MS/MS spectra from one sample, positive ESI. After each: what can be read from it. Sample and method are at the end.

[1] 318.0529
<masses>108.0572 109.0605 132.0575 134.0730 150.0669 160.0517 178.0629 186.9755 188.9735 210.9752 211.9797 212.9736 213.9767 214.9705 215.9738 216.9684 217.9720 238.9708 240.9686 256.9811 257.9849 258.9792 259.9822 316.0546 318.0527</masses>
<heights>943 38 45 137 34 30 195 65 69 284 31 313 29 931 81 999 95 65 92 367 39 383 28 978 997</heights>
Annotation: Likely inorganic or metal-containing ion. Estimated probability 0.80. RT = 3.6 min

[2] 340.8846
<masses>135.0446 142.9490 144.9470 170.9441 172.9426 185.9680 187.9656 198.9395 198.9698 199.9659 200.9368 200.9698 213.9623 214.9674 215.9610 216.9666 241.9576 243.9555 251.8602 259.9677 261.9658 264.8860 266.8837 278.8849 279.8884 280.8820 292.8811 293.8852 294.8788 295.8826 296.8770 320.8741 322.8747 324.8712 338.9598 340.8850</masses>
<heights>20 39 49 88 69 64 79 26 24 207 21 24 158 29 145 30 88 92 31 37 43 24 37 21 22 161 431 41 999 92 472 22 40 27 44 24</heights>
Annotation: Likely inorganic or metal-containing ion. Estimated probability 0.80. RT = 3.8 min

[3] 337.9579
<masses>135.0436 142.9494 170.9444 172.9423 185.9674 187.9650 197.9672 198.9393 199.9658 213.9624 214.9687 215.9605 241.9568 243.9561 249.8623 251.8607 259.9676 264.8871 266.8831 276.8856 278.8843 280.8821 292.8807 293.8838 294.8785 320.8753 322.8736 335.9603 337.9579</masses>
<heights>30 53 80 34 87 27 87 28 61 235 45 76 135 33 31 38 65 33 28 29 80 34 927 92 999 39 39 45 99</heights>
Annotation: Likely inorganic or metal-containing ion. Estimated probability 0.80. RT = 3.9 min

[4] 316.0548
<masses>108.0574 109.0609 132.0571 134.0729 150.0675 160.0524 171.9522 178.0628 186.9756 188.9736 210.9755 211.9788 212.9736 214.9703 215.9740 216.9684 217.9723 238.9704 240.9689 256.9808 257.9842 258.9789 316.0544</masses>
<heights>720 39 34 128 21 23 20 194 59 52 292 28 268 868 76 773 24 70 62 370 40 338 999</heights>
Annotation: Likely inorganic or metal-containing ion. Estimated probability 0.80. RT = 4.0 min

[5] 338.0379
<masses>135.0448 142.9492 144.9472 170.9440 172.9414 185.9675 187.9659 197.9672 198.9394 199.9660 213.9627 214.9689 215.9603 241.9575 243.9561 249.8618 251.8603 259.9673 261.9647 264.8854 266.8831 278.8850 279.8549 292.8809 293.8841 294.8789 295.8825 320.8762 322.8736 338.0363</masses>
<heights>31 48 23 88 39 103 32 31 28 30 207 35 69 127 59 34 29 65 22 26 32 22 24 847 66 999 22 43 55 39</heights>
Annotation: Likely inorganic or metal-containing ion. Estimated probability 0.80. RT = 4.0 min

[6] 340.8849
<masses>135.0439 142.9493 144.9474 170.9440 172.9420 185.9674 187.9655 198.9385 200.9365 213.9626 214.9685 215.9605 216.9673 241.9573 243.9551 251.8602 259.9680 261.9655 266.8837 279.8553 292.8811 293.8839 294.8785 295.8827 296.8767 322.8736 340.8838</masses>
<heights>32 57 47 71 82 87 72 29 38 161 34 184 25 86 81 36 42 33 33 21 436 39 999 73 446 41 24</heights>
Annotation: Likely inorganic or metal-containing ion. Estimated probability 0.80. RT = 4.4 min

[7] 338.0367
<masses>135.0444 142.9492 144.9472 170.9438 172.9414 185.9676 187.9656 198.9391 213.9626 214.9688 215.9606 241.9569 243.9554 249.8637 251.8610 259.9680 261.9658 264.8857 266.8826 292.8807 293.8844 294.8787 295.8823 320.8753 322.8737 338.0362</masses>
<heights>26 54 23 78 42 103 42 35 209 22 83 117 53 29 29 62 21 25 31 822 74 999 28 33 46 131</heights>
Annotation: Likely inorganic or metal-containing ion. Estimated probability 0.80. RT = 4.4 min

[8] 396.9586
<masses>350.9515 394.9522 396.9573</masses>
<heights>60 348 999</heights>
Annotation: Likely inorganic or metal-containing ion. This scan alone may not settle the call. Estimated probability 0.67. RT = 4.5 min

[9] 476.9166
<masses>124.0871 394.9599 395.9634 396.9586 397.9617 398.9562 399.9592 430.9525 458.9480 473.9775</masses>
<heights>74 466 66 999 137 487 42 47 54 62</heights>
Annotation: Likely inorganic or metal-containing ion. Estimated probability 0.80. RT = 4.5 min

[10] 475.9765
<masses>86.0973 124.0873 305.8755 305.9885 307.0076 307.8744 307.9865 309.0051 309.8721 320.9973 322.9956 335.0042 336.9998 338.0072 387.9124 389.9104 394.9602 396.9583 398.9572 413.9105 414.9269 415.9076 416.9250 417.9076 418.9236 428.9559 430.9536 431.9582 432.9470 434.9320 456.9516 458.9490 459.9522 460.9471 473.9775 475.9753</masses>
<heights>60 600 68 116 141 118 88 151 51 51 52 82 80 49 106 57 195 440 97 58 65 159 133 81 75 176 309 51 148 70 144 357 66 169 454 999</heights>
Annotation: Likely inorganic or metal-containing ion. Estimated probability 0.80. RT = 4.6 min

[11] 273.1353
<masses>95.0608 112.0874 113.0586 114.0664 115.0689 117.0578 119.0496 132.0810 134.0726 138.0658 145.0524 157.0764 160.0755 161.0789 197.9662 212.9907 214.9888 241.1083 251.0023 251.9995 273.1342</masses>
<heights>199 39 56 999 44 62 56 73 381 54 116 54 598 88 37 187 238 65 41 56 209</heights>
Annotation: Candidate ion formulas, none certain: C14H17N4O2+ (71% of fragment height). Fragments with one fitting formula: 157.0764 C10H9N2+, 138.0658 C6H8N3O+, 132.0810 C9H10N+, 95.0608 C5H7N2+. RT = 4.6 min

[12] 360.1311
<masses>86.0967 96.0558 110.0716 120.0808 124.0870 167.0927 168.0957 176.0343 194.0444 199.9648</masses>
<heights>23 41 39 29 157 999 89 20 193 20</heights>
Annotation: Unassigned. RT = 4.6 min

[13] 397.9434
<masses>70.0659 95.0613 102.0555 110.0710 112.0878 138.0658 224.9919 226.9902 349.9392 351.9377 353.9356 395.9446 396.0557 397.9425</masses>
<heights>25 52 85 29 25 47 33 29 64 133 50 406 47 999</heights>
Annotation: Mass differences fit CH2O2 to 351.9377, CH4S to 349.9392. Fragments with one fitting formula: 138.0658 C6H8N3O+, 110.0710 C5H8N3+, 102.0555 C4H8NO2+, 70.0659 C4H8N+. RT = 4.7 min

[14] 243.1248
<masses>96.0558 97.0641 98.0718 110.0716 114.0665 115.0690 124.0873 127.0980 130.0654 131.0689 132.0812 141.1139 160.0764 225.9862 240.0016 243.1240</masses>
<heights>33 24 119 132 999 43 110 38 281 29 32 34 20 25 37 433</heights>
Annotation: Best ion formula, uncertain: C13H15N4O+. Estimated probability 0.53. RT = 4.7 min.
Peak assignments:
m/z 98.0718 C4H8N3+
m/z 110.0716 C5H8N3+
m/z 114.0665 C4H8N3O+
m/z 124.0873 C6H10N3+
m/z 130.0654 C9H8N+
m/z 243.1240 C13H15N4O+ (precursor)

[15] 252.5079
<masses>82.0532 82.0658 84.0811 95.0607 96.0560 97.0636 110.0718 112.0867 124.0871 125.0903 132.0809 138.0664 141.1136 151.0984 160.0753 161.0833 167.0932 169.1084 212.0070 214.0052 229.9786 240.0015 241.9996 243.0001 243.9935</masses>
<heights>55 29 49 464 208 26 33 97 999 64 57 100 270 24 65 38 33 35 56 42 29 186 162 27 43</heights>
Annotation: No annotation. RT = 4.7 min

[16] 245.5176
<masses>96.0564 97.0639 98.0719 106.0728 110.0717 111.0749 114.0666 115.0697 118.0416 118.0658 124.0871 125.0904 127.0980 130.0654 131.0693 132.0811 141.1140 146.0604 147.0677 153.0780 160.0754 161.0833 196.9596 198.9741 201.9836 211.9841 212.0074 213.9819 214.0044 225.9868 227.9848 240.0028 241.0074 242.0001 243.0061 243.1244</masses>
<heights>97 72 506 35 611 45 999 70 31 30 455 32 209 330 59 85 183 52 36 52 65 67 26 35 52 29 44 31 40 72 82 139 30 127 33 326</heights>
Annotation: Not annotated. RT = 4.8 min

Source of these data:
Species: Pseudoceratina (sponge)
Study design: Marine sponges of many genera from several tropical locations were profiled by LC-MS/MS to study bromotyrosine alkaloids and their link to the microbiome. The design is observational, comparing sponge genera, with technical replicate injections per specimen.
Method: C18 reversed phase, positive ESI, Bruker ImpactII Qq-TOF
Material: frozen sponge tissue
Extract: dichloromethane-methanol (1:1)
Project: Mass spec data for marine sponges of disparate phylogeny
